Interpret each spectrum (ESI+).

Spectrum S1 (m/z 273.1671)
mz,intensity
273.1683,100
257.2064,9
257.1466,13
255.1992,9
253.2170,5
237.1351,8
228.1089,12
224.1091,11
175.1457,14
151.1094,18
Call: Losses from the precursor: C2H7N to 228.1089. Formula: undetermined. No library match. Retention 2.9 min.

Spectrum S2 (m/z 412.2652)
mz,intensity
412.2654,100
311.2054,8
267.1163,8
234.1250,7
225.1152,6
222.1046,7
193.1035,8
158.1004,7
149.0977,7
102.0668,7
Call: Ion formula C20H39NNaO6+; adduct and structure open. Another ion of the same compound would help confirm this. Retention 3.9 min.

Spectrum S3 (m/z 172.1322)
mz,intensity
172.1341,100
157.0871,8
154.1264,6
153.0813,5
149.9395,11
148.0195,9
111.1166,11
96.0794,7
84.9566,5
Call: Best ion formula, uncertain: C9H18NO2+. May be an in-source fragment. Retention 2.6 min.

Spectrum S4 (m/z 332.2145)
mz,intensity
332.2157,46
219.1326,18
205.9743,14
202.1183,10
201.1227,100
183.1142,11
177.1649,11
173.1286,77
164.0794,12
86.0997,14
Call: Best ion formula, uncertain: C15H30N3O5+. This scan alone may not settle the call. (p = 0.77). Retention 2.7 min.
Peak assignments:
  332.2157: C15H30N3O5+ precursor
  219.1326: C9H19N2O4+
  202.1183: C8H16N3O3+
  201.1227: C9H17N2O3+
  177.1649: C13H21+
  173.1286: C8H17N2O2+
Ranked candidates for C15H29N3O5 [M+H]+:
  0.13 Ser-Leu-Leu, CC(C)CC(NC(=O)C(CC(C)C)NC(=O)C(N)CO)C(=O)O
  0.10 Ser-Ile-Ile, CCC(C)C(NC(=O)C(NC(=O)C(N)CO)C(C)CC)C(=O)O
  0.08 Ser-Ile-Leu, CCC(C)C(NC(=O)C(N)CO)C(=O)NC(CC(C)C)C(=O)O
  0.05 Ser-Leu-Ile, CCC(C)C(NC(=O)C(CC(C)C)NC(=O)C(N)CO)C(=O)O
  0.64 something else

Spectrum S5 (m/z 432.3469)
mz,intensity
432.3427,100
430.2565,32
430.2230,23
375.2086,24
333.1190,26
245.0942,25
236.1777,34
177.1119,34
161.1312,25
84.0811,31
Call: Best ion formula, uncertain: C27H46NO3+. Much of the strong signal is not assigned to this ion. Retention 3.5 min.

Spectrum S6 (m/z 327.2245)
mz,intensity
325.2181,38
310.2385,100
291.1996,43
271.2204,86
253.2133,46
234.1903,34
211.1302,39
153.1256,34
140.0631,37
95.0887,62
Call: Formula: undetermined. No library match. Retention 4.4 min.

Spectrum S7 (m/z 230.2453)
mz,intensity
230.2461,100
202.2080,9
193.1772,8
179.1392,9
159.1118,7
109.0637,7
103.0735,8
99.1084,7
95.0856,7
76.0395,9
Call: Best ion formula, uncertain: C14H32NO+. This scan alone may not settle the call. Retention 5.1 min.

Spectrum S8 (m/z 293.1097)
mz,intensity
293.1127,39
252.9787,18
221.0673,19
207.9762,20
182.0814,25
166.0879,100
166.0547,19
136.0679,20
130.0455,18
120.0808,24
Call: By mass alone: 120.0808 C8H10N+. Formula: undetermined. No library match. Retention 1.8 min.

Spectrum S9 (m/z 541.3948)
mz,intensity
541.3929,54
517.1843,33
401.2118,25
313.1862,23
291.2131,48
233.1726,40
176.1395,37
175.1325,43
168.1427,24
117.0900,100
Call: Best ion formula, uncertain: C27H57O10+. Retention 4.8 min.

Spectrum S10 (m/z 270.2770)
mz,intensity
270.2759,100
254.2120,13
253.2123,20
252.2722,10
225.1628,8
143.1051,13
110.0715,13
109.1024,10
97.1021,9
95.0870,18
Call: Formula: undetermined. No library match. Retention 5.4 min.

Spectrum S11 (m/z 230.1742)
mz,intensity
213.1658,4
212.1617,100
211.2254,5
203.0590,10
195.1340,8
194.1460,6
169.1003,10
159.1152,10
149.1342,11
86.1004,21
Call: Best ion formula, uncertain: C12H24NO3+. Retention 3.7 min.

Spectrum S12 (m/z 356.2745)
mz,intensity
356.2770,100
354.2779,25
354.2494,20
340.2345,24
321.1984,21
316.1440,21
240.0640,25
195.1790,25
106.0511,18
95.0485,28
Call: Best ion formula, uncertain: C18H39NNaO4+. Another ion of the same compound would help confirm this. Retention 5.1 min.

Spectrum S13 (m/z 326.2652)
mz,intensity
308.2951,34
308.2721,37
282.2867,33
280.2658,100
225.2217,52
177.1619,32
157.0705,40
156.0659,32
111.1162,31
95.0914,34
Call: By mass alone: 111.1162 C8H15+. Formula: undetermined. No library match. Retention 5.4 min.

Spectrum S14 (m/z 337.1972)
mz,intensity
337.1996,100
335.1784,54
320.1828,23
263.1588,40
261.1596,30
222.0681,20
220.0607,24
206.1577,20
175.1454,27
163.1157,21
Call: Losses from the precursor: C6H10O5 to 175.1454. Formula: undetermined. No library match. Retention 3.3 min.

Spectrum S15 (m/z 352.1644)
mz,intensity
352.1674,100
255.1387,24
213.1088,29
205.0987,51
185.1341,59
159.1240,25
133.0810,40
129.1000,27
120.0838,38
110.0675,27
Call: Best ion formula, uncertain: C20H22N3O3+. This scan alone may not settle the call. Retention 2.9 min.

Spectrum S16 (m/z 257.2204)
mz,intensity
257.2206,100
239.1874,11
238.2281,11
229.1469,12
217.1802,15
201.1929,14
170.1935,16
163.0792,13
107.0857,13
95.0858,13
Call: Formula: undetermined. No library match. Retention 5.2 min.

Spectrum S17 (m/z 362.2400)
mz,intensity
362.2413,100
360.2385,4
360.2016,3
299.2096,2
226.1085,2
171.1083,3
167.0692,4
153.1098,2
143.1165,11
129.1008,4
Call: Ion formula C18H33N3NaO3+; adduct and structure open. Another ion of the same compound would help confirm this. Retention 2.5 min.

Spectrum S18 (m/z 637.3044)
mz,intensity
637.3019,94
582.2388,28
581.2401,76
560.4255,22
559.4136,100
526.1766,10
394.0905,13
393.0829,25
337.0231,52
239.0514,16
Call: Losses from the precursor: C4H8 to 581.2401. Formula: undetermined. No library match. Retention 7.5 min.

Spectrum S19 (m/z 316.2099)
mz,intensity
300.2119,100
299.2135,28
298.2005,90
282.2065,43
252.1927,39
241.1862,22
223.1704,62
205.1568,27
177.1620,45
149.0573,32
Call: Best ion formula, uncertain: C16H30NO5+. Retention 3.7 min.

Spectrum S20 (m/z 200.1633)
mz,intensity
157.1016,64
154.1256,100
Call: Best ion formula, uncertain: C11H22NO2+. This scan alone may not settle the call. Retention 3.6 min.

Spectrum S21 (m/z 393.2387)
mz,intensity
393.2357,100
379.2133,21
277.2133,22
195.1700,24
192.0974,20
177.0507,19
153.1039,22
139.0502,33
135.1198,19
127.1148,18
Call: Formula: undetermined. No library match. Retention 4.2 min.

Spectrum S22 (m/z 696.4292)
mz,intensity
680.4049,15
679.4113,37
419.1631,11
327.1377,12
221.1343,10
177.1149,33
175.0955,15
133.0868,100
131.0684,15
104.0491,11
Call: By mass alone: 104.0491 C7H6N+. Formula: undetermined. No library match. Retention 3.1 min.

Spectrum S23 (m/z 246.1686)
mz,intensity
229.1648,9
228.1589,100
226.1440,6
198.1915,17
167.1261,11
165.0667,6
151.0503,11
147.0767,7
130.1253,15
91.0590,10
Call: Best ion formula, uncertain: C12H24NO4+. (p = 0.79). Retention 3.0 min.
Peak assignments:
  228.1589: C12H22NO3+ (H2O lost)

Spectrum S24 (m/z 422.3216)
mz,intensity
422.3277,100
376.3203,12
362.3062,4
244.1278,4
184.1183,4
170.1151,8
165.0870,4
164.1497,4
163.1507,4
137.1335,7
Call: By mass alone: 137.1335 C10H17+. Formula: undetermined. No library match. Retention 5.6 min.

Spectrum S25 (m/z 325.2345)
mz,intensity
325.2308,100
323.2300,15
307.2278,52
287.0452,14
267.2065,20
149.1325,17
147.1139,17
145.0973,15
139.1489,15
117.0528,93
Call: By mass alone: 139.1489 C10H19+. Formula: undetermined. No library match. Retention 5.5 min.

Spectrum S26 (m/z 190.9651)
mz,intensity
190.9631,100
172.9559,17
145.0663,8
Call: Reads as inorganic or metal-containing ion. This scan alone may not settle the call. (p = 0.78). Retention 4.0 min.

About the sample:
Species: Homo sapiens
MS platform: maXis
Preparation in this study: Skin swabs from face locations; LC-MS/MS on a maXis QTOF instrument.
Treatment: Colgate facial cleanser
Time: day 14, 4 hours after use
Material: facial skin swab
Project: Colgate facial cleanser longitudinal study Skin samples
Keywords: Facial cleanser, skin, temporal
Accession: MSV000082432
